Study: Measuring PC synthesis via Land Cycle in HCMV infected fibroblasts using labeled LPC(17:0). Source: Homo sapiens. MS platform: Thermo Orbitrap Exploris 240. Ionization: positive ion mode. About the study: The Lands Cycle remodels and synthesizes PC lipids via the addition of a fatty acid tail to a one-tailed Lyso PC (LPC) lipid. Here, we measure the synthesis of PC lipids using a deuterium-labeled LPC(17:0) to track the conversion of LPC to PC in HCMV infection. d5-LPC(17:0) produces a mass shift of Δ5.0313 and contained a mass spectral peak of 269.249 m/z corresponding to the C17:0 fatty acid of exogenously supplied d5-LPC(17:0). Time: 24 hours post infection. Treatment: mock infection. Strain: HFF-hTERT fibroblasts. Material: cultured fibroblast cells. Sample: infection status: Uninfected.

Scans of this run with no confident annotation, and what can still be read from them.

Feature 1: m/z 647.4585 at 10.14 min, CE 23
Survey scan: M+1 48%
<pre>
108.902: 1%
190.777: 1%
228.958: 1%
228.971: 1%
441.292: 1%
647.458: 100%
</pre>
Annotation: Tentatively Irgafos 168, CC(C)(C)c1ccc(OP(Oc2ccc(C(C)(C)C)cc2C(C)(C)C)Oc2ccc(C(C)(C)C)cc2C(C)(C)C)c(C(C)(C)C)c1 (C42H63O3P, [M+H]+).

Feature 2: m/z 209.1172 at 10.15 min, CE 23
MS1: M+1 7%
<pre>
135.080: 73% <C9H11O+ (C3H6O2 lost)>
209.117: 100% <C12H17O3+ (precursor)>
</pre>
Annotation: Likely formula C12H16O3 ([M+H]+, ion C12H17O3+).

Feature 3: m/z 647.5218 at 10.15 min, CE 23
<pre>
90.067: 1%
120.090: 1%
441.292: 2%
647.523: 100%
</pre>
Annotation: Tentative composition C38H72NaO6+. Another ion of the same compound would help confirm this. The spectrum may be mixed.

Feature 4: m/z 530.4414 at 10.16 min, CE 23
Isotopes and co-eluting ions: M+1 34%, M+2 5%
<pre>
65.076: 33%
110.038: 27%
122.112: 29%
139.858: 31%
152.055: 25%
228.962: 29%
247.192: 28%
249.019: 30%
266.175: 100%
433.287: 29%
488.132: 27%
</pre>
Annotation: Tentative composition C30H60NO6+. Much of the strong signal is not assigned to this ion.

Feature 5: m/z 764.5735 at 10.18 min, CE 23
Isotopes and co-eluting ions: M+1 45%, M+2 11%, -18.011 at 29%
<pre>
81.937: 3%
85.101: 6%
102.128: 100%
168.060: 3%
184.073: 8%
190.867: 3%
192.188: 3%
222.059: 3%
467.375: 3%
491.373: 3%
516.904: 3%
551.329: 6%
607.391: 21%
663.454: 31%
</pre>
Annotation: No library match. No formula scored well.

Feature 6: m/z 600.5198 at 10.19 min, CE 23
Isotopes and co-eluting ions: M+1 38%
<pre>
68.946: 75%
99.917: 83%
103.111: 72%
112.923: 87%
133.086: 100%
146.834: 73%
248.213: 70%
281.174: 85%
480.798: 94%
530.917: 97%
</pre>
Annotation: Likely inorganic or metal-containing ion.

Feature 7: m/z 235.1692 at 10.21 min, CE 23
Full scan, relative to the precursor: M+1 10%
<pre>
57.070: 1% <C4H9+>
135.081: 4% <C9H11O+>
162.952: 1%
166.080: 1%
168.125: 1%
171.004: 1%
235.169: 100% <C15H23O2+ (precursor)>
</pre>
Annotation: Tentative composition C15H23O2+.
Candidates for C15H22O2 [M+H]+, with the chance of each: 3-(4-tert-butyl-5-hydroxy-2-methylphenyl)butanal, Cc1cc(C(C)(C)C)c(O)cc1C(C)CC=O: 12%; 3-(3-tert-butyl-2-hydroxy-5-methylphenyl)butanal, Cc1cc(C(C)CC=O)c(O)c(C(C)(C)C)c1: 4%; something else: 84%

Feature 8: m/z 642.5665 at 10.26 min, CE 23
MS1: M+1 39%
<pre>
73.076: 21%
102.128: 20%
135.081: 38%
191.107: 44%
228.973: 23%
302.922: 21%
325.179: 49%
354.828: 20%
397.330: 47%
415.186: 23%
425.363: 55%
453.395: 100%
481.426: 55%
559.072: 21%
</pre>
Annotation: Ion formula C38H76NO6+; adduct and structure open.

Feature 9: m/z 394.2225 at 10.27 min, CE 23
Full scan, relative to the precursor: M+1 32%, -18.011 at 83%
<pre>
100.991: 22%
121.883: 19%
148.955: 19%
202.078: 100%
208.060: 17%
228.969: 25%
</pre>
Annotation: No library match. Candidate ion formulas, none certain: C21H32NO6+, score 0.22.

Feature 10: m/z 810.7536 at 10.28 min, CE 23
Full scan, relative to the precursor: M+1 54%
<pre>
85.101: 8% <C6H13+>
102.128: 100%
184.074: 5%
202.078: 5%
</pre>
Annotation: Tentative composition C50H100NO6+.

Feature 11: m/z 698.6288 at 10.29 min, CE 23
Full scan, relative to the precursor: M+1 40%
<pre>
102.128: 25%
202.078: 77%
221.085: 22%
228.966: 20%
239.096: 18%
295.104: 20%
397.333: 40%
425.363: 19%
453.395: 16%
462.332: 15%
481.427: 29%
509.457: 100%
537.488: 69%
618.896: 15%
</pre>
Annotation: Ion formula C42H84NO6+; adduct and structure open.

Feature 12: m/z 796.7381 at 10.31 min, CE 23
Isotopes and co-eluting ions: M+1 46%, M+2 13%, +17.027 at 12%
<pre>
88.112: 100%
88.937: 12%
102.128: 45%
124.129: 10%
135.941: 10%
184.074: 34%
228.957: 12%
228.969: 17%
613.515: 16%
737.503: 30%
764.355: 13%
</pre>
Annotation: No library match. No formula scored well.

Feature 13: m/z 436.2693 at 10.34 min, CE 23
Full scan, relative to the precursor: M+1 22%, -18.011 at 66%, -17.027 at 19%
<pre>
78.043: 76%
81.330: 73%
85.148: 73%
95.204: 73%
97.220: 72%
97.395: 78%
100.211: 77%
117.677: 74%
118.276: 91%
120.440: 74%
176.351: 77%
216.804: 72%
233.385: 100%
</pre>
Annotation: Tentative composition C24H38NO6+. This scan alone may not settle the call. Much of the strong signal is not assigned to this ion.

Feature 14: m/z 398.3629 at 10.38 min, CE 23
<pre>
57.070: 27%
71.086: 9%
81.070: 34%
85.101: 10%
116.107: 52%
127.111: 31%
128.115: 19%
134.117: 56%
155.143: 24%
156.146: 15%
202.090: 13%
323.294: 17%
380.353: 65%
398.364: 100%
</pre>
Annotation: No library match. Candidate ion formulas, none certain: C24H48NO3+, score 0.96. If right, neutral C24H47NO3, [M+H]+. Assuming C24H48NO3+: fragment formulas: 380.353 C24H46NO2+, 323.294 C21H39O2+, 155.143 C10H19O+, 134.117 C6H16NO2+, 127.111 C8H15O+, 116.107 C6H14NO+, 85.101 C6H13+, 81.070 C6H9+, 71.086 C5H11+, 57.070 C4H9+. Precursor loses H2O to 380.353. The spectrum may be mixed.

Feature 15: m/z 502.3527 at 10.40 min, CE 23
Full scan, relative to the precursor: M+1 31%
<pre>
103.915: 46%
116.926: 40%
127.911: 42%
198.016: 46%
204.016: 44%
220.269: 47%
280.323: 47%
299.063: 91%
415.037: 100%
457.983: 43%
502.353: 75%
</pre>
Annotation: Likely siloxane background ion. This scan alone may not settle the call.

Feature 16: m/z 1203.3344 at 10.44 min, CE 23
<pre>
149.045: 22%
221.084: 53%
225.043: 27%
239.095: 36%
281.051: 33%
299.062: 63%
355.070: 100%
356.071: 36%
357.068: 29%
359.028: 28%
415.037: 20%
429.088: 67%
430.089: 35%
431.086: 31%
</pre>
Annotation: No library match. No formula scored well.

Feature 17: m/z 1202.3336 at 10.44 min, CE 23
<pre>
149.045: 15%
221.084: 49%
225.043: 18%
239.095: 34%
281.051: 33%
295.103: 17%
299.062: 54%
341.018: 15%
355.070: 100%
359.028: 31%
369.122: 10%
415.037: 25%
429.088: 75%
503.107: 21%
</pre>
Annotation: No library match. No formula scored well.

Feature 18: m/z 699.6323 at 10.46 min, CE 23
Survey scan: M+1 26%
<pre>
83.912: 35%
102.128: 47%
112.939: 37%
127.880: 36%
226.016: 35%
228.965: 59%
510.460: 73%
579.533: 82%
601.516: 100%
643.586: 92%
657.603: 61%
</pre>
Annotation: Likely inorganic or metal-containing ion.

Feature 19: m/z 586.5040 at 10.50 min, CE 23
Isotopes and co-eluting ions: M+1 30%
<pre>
84.086: 22%
85.101: 25% <C6H13+>
86.007: 27%
89.060: 83%
112.942: 24%
133.086: 100%
177.112: 54%
202.090: 46%
415.252: 28%
420.815: 23%
425.362: 61% <C26H49O4+>
569.426: 70%
</pre>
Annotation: Tentative composition C34H68NO6+.

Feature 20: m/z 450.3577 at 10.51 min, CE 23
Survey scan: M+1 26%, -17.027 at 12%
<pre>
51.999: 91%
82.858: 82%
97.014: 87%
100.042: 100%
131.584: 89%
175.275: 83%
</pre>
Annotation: Tentative composition C27H48NO4+. Much of the strong signal is not assigned to this ion.

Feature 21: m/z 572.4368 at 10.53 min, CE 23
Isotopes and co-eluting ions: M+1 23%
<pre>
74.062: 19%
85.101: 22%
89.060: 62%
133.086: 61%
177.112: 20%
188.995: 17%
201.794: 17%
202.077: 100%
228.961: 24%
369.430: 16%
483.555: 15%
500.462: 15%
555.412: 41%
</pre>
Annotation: Ion formula C28H62NO10+; adduct and structure open.

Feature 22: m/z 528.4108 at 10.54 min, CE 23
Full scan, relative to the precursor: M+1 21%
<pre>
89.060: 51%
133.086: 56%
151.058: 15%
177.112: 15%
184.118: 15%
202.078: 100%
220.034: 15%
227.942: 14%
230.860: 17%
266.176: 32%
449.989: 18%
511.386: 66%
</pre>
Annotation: Ion formula C26H58NO9+; adduct and structure open.

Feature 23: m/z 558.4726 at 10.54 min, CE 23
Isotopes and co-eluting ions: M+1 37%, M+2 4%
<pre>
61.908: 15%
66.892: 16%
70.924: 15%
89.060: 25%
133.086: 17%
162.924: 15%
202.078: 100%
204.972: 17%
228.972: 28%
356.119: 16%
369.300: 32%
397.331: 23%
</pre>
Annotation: Tentative composition C32H64NO6+.

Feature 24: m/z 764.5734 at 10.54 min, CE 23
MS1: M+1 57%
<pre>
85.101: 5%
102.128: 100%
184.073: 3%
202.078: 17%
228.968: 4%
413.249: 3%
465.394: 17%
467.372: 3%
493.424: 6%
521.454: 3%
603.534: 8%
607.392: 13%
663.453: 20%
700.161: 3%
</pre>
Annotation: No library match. No formula scored well.

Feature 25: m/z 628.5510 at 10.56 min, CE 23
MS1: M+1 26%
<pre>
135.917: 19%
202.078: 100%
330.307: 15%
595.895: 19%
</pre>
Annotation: Tentative composition C37H74NO6+.

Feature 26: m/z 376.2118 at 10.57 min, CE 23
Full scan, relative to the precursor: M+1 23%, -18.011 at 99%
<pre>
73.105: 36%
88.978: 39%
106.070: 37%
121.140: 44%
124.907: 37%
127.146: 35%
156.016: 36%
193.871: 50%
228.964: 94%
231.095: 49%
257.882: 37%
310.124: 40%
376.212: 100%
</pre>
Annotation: Tentative composition C21H30NO5+. This scan alone may not settle the call. Much of the strong signal is not assigned to this ion.

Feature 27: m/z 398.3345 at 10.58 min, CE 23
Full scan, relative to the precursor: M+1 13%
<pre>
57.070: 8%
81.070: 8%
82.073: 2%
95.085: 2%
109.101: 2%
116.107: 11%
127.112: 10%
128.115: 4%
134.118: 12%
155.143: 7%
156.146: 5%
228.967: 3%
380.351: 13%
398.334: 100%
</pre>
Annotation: Ion formula C24H45O4+; adduct and structure open. The selected precursor is its M+1 isotope peak.

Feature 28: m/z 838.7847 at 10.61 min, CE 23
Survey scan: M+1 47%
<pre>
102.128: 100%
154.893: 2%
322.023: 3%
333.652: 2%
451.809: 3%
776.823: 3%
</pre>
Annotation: Tentative composition C52H104NO6+.

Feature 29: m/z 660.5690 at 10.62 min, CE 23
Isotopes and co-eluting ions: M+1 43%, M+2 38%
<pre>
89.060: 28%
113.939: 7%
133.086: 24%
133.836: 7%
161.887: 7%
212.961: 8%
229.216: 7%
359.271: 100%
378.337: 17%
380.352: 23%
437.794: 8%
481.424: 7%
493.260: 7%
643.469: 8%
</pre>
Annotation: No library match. No formula scored well.
